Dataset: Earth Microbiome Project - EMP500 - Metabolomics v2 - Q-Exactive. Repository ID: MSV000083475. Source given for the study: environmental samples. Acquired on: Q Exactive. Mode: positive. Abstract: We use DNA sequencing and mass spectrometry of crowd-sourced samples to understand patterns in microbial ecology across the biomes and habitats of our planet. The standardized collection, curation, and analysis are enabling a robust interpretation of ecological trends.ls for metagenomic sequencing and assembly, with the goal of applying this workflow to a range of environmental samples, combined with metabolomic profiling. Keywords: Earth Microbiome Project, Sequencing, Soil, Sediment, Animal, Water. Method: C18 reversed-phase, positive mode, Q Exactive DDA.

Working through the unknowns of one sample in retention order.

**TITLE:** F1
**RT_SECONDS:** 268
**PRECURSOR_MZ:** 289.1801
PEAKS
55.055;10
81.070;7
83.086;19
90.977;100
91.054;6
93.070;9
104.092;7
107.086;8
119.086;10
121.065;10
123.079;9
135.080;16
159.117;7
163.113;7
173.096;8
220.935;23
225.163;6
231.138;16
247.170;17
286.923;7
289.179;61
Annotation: Ion formula C18H25O3+; adduct and structure open.

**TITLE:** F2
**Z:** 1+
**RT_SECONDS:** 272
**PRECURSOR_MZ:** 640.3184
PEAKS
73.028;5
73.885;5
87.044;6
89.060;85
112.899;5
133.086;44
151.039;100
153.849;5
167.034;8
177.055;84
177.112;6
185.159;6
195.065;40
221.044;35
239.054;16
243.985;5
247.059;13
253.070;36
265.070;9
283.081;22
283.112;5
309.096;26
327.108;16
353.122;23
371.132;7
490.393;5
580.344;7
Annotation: Low-mass fragments fit 133.086 C6H13O3+, 89.060 C4H9O2+, 87.044 C4H7O2+, 73.028 C3H5O2+. Commonly read as 133.086 (polyethylene glycol unit), 89.060 (polyethylene glycol unit), though other structures fit.

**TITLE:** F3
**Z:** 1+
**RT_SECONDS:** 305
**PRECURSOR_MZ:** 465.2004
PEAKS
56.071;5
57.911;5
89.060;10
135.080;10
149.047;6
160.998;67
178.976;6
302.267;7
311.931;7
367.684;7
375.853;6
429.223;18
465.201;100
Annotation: Precursor loses HCl to 429.223. Low-mass fragments fit 135.080 C9H11O+, 89.060 C4H9O2+. Commonly read as 89.060 (polyethylene glycol unit), though other structures fit.

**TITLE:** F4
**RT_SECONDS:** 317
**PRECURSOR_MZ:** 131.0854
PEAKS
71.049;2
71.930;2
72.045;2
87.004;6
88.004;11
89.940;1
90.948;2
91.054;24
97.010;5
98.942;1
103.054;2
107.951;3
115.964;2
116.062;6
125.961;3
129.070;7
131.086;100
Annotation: Best ion formula, uncertain: C10H11+.

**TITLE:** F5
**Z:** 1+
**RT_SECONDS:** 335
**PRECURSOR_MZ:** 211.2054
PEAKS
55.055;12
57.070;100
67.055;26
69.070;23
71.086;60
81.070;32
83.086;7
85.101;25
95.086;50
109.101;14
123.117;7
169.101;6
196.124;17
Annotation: [M+H-H2O]+ of C14H28O2; a weak lead is Myristic acid, CCCCCCCCCCCCCC(=O)O or something close to it. Confidence 0.55.
Possible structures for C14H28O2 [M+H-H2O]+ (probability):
Myristic acid, CCCCCCCCCCCCCC(=O)O: 33%
2-hydroxytetradecan-5-one, CCCCCCCCCC(=O)CCC(C)O: 8%
1-hydroxytetradecan-4-one, CCCCCCCCCCC(=O)CCCO: 5%
something else: 54%
Assigned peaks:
123.117: C9H15+ (C5H12O lost)
109.101: C8H13+
95.086: C7H11+
85.101: C6H13+
83.086: C6H11+
81.070: C6H9+
71.086: C5H11+
69.070: C5H9+
67.055: C5H7+
57.070: C4H9+
55.055: C4H7+

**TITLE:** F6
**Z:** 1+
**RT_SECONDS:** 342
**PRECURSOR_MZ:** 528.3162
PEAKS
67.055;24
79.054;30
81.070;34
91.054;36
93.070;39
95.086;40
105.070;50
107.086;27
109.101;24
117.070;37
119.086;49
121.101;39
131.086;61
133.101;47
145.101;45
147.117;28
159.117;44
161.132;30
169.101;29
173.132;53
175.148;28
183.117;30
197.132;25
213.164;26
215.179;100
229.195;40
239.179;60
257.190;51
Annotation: Best ion formula, uncertain: C27H46NO9+. Confidence 0.60.
Assigned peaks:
257.190: C18H25O+
239.179: C18H23+
229.195: C17H25+
215.179: C16H23+
213.164: C16H21+
197.132: C15H17+
183.117: C14H15+
175.148: C13H19+
173.132: C13H17+
169.101: C13H13+
161.132: C12H17+
159.117: C12H15+
147.117: C11H15+
145.101: C11H13+
133.101: C10H13+
131.086: C10H11+
121.101: C9H13+
119.086: C9H11+
117.070: C9H9+
109.101: C8H13+
107.086: C8H11+
105.070: C8H9+
95.086: C7H11+
93.070: C7H9+
91.054: C7H7+
81.070: C6H9+
79.054: C6H7+
67.055: C5H7+

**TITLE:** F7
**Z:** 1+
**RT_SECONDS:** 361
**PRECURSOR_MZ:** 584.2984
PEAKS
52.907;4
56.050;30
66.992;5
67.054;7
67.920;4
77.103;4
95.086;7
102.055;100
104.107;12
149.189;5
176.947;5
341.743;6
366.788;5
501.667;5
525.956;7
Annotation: Formula candidates: C29H47NO9P+ 0.42. Low-mass fragments fit 104.107 C5H14NO+, 102.055 C4H8NO2+, 95.086 C7H11+, 67.054 C5H7+, 56.050 C3H6N+.

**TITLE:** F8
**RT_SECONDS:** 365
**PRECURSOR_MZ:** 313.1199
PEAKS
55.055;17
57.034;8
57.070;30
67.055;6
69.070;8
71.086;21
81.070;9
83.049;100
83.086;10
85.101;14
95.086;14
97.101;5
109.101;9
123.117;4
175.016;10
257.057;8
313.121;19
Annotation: Formula candidates: C15H22O5P+ 0.58; C16H22ClO4+ 0.14. Top candidate: [M+H]+ of C15H21O5P. Under C15H22O5P+: fragments: 257.057 C11H14O5P+, 175.016 C6H8O4P+, 123.117 C9H15+, 109.101 C8H13+, 97.101 C7H13+, 95.086 C7H11+, 85.101 C6H13+, 83.086 C6H11+, 83.049 C5H7O+, 81.070 C6H9+, 71.086 C5H11+, 69.070 C5H9+, 67.055 C5H7+, 57.070 C4H9+, 57.034 C3H5O+, 55.055 C4H7+.

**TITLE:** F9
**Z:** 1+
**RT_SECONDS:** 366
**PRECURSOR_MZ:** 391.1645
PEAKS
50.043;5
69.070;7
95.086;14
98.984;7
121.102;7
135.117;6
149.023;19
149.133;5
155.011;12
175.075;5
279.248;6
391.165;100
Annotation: Best ion formula, uncertain: C20H29ClNaO4+. Confidence 0.62.
Possible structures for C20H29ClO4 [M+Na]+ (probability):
Arildone, CCC(=O)C(CCCCCCOc1ccc(OC)cc1Cl)C(=O)CC: 48%
something else: 52%
Assigned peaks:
391.165: C20H29ClNaO4+ (precursor)
175.075: C11H11O2+
149.133: C11H17+
149.023: C8H5O3+
135.117: C10H15+
121.102: C9H13+
95.086: C7H11+
69.070: C5H9+

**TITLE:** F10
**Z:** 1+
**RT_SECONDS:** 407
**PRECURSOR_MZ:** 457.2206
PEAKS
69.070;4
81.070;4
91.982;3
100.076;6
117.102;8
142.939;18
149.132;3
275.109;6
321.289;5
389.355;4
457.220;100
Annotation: Low-mass fragments fit 117.102 C5H13N2O+, 100.076 C5H10NO+, 81.070 C6H9+, 69.070 C5H9+.

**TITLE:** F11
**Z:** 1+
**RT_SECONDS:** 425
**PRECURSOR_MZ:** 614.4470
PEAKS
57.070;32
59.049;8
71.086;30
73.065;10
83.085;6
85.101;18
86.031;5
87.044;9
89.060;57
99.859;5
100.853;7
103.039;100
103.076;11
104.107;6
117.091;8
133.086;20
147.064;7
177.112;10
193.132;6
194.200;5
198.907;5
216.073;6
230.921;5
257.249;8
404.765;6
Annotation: [M+NH4]+ of C30H60O11; probably CCCCCCCCCCCCOCCOCCOCCOCCOCCOCCOCCOCCOCC(=O)O or a near isomer. Confidence 0.72.
Possible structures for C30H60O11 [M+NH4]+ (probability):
CCCCCCCCCCCCOCCOCCOCCOCCOCCOCCOCCOCCOCC(=O)O: 72%
something else: 28%
Assigned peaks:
177.112: C8H17O4+
147.064: C6H11O4+
133.086: C6H13O3+
117.091: C6H13O2+
103.076: C5H11O2+
103.039: C4H7O3+
89.060: C4H9O2+
87.044: C4H7O2+
85.101: C6H13+
83.085: C6H11+
73.065: C4H9O+
71.086: C5H11+
59.049: C3H7O+
57.070: C4H9+

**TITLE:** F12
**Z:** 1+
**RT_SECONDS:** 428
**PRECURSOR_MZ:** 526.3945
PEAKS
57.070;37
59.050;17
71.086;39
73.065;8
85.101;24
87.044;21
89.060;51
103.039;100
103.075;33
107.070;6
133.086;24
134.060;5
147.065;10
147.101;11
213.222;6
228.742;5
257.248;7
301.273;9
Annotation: [M+NH4]+ of C26H52O9; a weak lead is CCCCCCCCCCCCOCCOCCOCCOCCOCCOCCOCC(=O)O or something close to it. Confidence 0.62.
Possible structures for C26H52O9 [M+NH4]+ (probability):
CCCCCCCCCCCCOCCOCCOCCOCCOCCOCCOCC(=O)O: 62%
CCCCCCCCOCCOCCOCCOCCOCCOCCOCC(=O)OC(C)(C)C: 5%
something else: 33%
Assigned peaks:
301.273: C18H37O3+
257.248: C16H33O2+
213.222: C14H29O+
147.101: C7H15O3+
147.065: C6H11O4+
133.086: C6H13O3+
107.070: C4H11O3+
103.075: C5H11O2+
103.039: C4H7O3+
89.060: C4H9O2+
87.044: C4H7O2+
85.101: C6H13+
73.065: C4H9O+
71.086: C5H11+
59.050: C3H7O+
57.070: C4H9+

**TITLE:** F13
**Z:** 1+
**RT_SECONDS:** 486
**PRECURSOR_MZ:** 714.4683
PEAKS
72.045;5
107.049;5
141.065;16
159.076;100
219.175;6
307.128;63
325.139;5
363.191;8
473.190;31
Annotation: [M+NH4]+ of C40H60N2O8, probably Antioxidant 697, CC(C)(C)c1cc(CCC(=O)OCCNC(=O)C(=O)NCCOC(=O)CCc2cc(C(C)(C)C)c(O)c(C(C)(C)C)c2)cc(C(C)(C)C)c1O. Confidence 0.84.
Possible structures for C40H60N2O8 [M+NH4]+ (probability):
Antioxidant 697, CC(C)(C)c1cc(CCC(=O)OCCNC(=O)C(=O)NCCOC(=O)CCc2cc(C(C)(C)C)c(O)c(C(C)(C)C)c2)cc(C(C)(C)C)c1O: 84%
something else: 16%
Assigned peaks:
473.190: C24H29N2O8+
363.191: C19H27N2O5+
325.139: C15H21N2O6+
307.128: C15H19N2O5+
219.175: C15H23O+ (*Cc1cc(C(C)(C)C)c(O)c(C(C)(C)C)c1)
159.076: C6H11N2O3+
141.065: C6H9N2O2+
107.049: C7H7O+ hydroxybenzyl
72.045: C3H6NO+
